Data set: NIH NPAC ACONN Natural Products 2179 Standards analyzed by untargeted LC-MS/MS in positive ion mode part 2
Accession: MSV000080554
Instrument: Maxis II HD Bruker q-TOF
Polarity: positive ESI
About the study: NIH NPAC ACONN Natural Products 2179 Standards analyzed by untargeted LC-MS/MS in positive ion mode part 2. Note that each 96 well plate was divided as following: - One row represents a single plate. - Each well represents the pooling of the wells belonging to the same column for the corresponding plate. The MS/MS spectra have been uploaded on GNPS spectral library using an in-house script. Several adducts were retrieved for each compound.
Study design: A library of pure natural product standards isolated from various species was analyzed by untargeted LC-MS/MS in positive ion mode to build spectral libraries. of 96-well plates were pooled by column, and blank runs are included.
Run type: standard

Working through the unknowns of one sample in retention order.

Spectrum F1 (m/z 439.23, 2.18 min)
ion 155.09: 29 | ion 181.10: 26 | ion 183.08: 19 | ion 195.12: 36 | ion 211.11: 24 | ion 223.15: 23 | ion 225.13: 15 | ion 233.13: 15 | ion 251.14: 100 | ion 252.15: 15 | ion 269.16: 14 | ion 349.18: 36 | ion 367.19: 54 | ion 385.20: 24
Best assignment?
Tentative composition C23H35O8+.
Possible structures for C23H34O8 [M+H]+ (probability): ouabagenin, CC12CC(O)C3C(CCC4(O)CC(O)CC(O)C34CO)C1(O)CCC2C1=CC(=O)OC1: 0.35 | something else: 0.65

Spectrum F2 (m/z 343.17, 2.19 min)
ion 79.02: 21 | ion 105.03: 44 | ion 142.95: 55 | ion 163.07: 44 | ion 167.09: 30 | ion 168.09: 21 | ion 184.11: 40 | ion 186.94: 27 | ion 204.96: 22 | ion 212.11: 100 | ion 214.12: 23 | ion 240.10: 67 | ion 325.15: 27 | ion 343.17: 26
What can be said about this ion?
Tentative composition C19H23N2O4+.

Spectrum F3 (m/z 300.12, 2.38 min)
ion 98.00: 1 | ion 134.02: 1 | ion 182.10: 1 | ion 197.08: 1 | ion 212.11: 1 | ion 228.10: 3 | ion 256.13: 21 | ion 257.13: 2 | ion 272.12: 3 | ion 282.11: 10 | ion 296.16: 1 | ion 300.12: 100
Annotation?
C15H19NNaO4+; most likely C15H19NO4 as [M+Na]+. No structure assigned.
Possible structures for C15H19NO4 [M+Na]+ (probability): Pinthunamide, CC(=CC(=O)CC12C(=O)OC3(C)CCC1CC32)C(N)=O: 0.21 | something else: 0.79

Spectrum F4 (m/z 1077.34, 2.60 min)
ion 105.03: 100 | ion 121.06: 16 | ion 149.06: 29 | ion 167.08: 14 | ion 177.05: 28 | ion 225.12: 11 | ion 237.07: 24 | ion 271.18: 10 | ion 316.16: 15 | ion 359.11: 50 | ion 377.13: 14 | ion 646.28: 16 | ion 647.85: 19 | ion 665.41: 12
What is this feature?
Tentative composition C50H61O26+.
Possible structures for C50H60O26 [M+H]+ (probability): COc1cc(C=CC(=O)OC2C(O)C(CO)OC2(CO)OC2OC(COC(=O)c3ccccc3)C(OC(=O)c3ccccc3)C(O)C2O)ccc1OC1OC(C)C(O)C(OC2OC(CO)C(O)C(O)C2O)C1OC(C)=O: 0.08 | COc1cc(C=CC(=O)OC2C(O)C(CO)OC2(CO)OC2OC(COC(=O)c3ccccc3)C(OC(=O)c3ccccc3)C(O)C2O)ccc1OC1OC(C)C(OC2OC(CO)C(O)C(O)C2O)C(O)C1OC(C)=O: 0.06 | something else: 0.86

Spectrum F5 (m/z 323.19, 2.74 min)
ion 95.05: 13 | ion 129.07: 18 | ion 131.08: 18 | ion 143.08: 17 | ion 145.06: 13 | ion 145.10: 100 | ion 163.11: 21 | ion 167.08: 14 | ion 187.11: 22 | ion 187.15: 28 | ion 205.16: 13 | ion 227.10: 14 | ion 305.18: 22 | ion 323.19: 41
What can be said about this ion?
Tentative composition C18H27O5+.

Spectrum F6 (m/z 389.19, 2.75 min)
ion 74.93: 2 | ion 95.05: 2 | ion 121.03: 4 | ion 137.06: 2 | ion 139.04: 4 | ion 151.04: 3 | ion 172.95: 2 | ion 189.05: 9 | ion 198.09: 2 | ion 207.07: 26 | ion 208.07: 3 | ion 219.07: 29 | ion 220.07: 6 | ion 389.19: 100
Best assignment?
Tentatively CC1CCC2(C)C(CC(O)C(O)C23CO3)C1(C)CCC1=CC(=O)OC1O (C20H30O6, [M+Na]+). This ion alone may not settle the call.

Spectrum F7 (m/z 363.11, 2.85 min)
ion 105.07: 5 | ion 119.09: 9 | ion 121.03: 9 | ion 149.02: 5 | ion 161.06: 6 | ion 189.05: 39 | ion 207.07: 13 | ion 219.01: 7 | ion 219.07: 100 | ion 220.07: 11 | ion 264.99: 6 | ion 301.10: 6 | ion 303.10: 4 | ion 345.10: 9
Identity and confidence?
Likely Lepraric acid, COc1cc2oc(C)cc(=O)c2c(O)c1COC(=O)C=C(C)CC(=O)O or a close isomer (C18H18O8, [M+H]+). Likely class: Benzopyrans.
Possible structures for C18H18O8 [M+H]+ (probability): Lepraric acid, COc1cc2oc(C)cc(=O)c2c(O)c1COC(=O)C=C(C)CC(=O)O: 0.35 | something else: 0.65

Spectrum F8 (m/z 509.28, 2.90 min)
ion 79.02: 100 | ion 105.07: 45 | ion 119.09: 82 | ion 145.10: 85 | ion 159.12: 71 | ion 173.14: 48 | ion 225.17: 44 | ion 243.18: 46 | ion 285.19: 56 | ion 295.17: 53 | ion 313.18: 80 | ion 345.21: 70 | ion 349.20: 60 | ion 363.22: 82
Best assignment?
Tentative composition C27H41O9+.

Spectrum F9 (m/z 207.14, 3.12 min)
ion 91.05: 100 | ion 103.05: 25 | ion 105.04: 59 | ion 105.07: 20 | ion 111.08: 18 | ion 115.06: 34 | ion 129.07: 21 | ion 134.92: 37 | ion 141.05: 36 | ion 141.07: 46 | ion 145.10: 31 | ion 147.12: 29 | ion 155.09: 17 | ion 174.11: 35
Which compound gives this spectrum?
Tentative composition C13H19O2+.

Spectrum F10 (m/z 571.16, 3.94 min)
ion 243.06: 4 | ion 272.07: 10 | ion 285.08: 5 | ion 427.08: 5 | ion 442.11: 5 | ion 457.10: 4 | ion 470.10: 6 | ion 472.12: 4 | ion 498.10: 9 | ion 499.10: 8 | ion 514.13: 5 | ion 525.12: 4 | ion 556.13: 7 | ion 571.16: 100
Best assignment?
C32H27O10+; most likely C32H26O10 as [M+H]+. No structure assigned. Likely class: Naphthopyrans.

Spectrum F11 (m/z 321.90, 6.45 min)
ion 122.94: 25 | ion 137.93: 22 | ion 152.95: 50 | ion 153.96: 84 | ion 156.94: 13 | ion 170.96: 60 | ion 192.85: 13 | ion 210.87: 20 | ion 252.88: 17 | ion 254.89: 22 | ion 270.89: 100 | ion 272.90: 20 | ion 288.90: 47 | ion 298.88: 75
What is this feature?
Likely inorganic or metal-containing ion. A better scan would help confirm this.

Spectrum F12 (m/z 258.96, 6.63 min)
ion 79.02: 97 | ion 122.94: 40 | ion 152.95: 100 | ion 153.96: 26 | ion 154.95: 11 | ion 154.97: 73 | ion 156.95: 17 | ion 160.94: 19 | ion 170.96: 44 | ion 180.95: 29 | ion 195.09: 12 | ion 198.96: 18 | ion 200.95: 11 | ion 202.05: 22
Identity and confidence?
Likely inorganic or metal-containing ion. A better scan would help confirm this.

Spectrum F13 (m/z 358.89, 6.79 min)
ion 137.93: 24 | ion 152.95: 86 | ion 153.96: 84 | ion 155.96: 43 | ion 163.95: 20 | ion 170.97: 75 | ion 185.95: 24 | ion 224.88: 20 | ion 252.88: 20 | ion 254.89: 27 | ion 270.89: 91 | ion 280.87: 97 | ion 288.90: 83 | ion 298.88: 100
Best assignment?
Likely inorganic or metal-containing ion. A better scan would help confirm this.
